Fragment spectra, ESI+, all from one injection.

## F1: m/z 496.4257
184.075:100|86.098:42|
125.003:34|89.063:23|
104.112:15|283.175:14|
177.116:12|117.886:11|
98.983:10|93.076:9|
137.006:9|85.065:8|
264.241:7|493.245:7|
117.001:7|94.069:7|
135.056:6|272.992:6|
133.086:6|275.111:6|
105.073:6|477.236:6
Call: No annotation. It comes off at 3.8 min.

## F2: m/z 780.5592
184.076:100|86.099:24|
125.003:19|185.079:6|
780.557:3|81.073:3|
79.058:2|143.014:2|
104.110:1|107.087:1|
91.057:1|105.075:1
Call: Ion formula probably C44H79NO8P+. A better scan would help confirm this. (p = 0.73). It comes off at 5.3 min.

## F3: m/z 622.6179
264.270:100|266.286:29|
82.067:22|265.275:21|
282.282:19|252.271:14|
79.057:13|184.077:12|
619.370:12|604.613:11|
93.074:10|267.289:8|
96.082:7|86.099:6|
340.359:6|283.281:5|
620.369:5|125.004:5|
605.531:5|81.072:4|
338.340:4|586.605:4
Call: Ion formula probably C40H80NO3+. A better scan would help confirm this. It comes off at 7.8 min.

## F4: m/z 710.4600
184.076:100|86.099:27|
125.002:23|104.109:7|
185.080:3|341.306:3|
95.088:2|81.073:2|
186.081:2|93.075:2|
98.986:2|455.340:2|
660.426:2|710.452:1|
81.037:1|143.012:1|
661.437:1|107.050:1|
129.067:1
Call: Formula candidates: C35H69NO11P+ 0.11. It comes off at 3.4 min.

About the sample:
Organism: Mus musculus
Acquired on: maXis
Sample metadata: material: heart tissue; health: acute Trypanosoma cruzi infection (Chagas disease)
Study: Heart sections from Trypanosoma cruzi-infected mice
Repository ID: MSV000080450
